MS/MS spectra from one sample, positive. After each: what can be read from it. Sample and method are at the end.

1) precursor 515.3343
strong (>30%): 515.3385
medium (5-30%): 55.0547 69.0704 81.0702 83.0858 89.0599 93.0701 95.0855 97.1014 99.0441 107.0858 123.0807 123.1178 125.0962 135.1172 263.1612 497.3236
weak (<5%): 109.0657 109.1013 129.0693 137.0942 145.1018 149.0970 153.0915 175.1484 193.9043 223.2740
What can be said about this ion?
Losses from the precursor: H2O to 497.3236. Small ions: 125.0962 C8H13O+, 95.0855 C7H11+, 93.0701 C7H9+, 89.0599 C4H9O2+, 81.0702 C6H9+. Possible markers: 89.0599 (polyethylene glycol unit). Candidate ion formulas, none certain: C29H48NaO6+, score 0.44; C26H47N2O8+, score 0.12. RT 5.4 min.

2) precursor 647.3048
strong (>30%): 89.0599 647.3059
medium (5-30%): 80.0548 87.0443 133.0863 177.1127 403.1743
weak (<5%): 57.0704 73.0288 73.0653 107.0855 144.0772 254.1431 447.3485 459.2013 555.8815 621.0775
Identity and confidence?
Small ions: 133.0863 C6H13O3+, 107.0855 C8H11+, 89.0599 C4H9O2+, 87.0443 C4H7O2+, 73.0288 C3H5O2+. Possible markers: 133.0863 (polyethylene glycol unit), 89.0599 (polyethylene glycol unit). Candidate ion formulas, none certain: C34H47O12+, score 0.33. RT 6.0 min.

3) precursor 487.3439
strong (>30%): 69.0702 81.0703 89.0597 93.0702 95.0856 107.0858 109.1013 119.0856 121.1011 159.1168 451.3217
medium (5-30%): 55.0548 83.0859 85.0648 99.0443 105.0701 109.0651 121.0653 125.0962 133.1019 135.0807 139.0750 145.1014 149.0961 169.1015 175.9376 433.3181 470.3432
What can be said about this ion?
Small ions: 121.1011 C9H13+, 119.0856 C9H11+, 109.1013 C8H13+, 107.0858 C8H11+, 95.0856 C7H11+. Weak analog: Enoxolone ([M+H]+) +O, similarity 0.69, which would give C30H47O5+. RT 5.5 min.

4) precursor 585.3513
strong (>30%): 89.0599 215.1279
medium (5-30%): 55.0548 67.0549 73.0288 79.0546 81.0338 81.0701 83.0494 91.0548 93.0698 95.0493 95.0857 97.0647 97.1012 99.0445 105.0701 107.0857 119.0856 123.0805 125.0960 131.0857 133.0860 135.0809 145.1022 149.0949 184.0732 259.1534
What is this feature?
Small ions: 95.0857 C7H11+, 89.0599 C4H9O2+, 83.0494 C5H7O+, 81.0338 C5H5O+, 79.0546 C6H7+. Possible markers: 89.0599 (polyethylene glycol unit). RT 4.1 min.

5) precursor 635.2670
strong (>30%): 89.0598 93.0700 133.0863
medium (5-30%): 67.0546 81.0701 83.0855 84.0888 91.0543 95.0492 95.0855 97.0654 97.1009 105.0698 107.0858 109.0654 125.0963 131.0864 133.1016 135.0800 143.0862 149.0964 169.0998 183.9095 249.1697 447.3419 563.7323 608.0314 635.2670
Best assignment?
Small ions: 133.0863 C6H13O3+, 95.0492 C6H7O+, 93.0700 C7H9+, 89.0598 C4H9O2+, 81.0701 C6H9+. Possible markers: 133.0863 (polyethylene glycol unit), 89.0598 (polyethylene glycol unit). Candidate ion formulas, none certain: C30H44NaO13+, score 0.16; C32H43O13+, score 0.11. RT 5.4 min.

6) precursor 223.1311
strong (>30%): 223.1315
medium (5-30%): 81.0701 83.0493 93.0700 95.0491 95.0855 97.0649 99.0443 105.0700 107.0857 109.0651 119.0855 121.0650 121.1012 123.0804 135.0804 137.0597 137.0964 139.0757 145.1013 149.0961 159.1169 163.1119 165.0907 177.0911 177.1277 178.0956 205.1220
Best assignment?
Losses from the precursor: H2O to 205.1220. Small ions: 163.1119 C11H15O+, 123.0804 C8H11O+, 107.0857 C8H11+, 99.0443 C5H7O2+, 95.0491 C6H7O+. RT 3.1 min.

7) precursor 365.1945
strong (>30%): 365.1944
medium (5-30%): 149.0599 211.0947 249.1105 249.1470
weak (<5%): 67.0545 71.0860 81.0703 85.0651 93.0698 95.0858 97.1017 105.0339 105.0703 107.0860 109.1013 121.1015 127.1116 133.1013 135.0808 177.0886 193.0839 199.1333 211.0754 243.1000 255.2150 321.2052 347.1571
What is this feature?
Reads as metal adduct ion. RT 5.6 min.

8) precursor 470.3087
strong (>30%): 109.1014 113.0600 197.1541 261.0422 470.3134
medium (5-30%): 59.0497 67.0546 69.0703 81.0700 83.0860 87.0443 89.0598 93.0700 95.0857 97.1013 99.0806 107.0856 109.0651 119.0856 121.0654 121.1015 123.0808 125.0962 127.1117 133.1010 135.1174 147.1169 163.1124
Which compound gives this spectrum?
Small ions: 113.0600 C6H9O2+, 109.1014 C8H13+, 107.0856 C8H11+, 95.0857 C7H11+, 81.0700 C6H9+. RT 5.0 min.

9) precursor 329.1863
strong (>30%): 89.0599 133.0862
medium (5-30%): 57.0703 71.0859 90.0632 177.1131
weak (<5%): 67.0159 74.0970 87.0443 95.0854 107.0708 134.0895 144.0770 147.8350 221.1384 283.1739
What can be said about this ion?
Small ions: 133.0862 C6H13O3+, 89.0599 C4H9O2+, 71.0859 C5H11+, 57.0703 C4H9+. Possible markers: 133.0862 (polyethylene glycol unit), 89.0599 (polyethylene glycol unit). RT 7.1 min.

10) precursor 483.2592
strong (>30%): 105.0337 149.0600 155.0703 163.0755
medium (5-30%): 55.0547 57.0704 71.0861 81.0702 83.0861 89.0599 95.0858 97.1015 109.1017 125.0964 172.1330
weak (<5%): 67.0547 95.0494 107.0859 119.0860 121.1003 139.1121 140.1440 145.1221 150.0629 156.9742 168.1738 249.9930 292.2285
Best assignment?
Small ions: 155.0703 C8H11O3+, 95.0858 C7H11+, 89.0599 C4H9O2+, 81.0702 C6H9+, 57.0704 C4H9+. Possible markers: 89.0599 (polyethylene glycol unit). Candidate ion formulas, none certain: C25H39O9+, score 0.88. RT 6.4 min.

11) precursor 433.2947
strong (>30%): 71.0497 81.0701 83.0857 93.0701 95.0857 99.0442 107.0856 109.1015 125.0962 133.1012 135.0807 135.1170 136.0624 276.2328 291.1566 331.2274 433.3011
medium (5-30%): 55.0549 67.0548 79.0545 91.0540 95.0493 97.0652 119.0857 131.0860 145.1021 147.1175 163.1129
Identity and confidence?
Best ion formula, uncertain: C26H41O5+. This spectrum alone may not be enough to confirm it. RT 5.1 min.

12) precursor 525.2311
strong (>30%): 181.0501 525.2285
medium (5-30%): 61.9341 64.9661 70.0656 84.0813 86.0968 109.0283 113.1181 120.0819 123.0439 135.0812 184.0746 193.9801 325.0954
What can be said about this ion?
Small ions: 135.0812 C9H11O+, 109.0283 C6H5O2+, 86.0968 C5H12N+, 84.0813 C5H10N+, 70.0656 C4H8N+. Possible markers: 70.0656 (proline immonium). RT 3.1 min.

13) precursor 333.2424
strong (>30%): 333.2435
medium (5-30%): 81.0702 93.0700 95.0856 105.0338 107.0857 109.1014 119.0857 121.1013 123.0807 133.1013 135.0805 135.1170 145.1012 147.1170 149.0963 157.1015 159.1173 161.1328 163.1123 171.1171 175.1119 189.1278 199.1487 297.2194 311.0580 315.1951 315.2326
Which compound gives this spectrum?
Losses from the precursor: H2O to 315.2326. Ion C21H33O3+, likely [M+H]+ of C21H32O3; structure open. RT 4.2 min.
Candidates for C21H32O3 [M+H]+, with the chance of each: 43% Alfaxalone, CC(=O)C1CCC2C3CCC4CC(O)CCC4(C)C3C(=O)CC12C; 14% CC(O)C1CCC2C3C(=O)C=C4CC(O)CCC4(C)C3CCC12C; 7% CC(=O)C1=CC(O)C2C3CCC4CC(O)CCC4(C)C3CCC12C; 7% 5beta-dihydrodeoxycorticosterone, CC12CCC(=O)CC1CCC1C2CCC2(C)C(C(=O)CO)CCC12; 29% not listed

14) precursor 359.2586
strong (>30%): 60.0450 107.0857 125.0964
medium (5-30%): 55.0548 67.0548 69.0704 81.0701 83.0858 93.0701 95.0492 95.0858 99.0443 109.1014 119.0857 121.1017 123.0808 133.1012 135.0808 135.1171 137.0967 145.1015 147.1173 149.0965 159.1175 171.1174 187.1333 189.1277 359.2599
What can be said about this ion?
Best ion formula, uncertain: C23H35O3+. RT 4.3 min.

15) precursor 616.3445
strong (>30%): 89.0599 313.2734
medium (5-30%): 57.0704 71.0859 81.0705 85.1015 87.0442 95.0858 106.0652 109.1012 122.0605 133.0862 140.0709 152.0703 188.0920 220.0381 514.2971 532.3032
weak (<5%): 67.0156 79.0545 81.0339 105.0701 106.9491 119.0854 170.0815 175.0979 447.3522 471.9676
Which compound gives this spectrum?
Ion C27H55NO12P+, likely [M+H]+ of C27H54NO12P; structure open. Likely class: Glycerophospholipids. RT 6.0 min.
Candidates for C27H54NO12P [M+H]+, with the chance of each: 23% CCCCCCCCCCCCCCCC(=O)OCC(O)COP(=O)(O)OCCNCC1(O)OCC(O)C(O)C1O; 9% CCCCCCCCCCCCCCCC(=O)OC(CO)COP(=O)(O)OCCNCC1(O)OCC(O)C(O)C1O; 68% not listed

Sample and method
Organism or sample type: Homo sapiens
Acquired on: Q Exactive
Material: feces
Extract: 50% methanol
Method: C18 RP-UHPLC Q Exactive positive
Swab type: S3
Dataset: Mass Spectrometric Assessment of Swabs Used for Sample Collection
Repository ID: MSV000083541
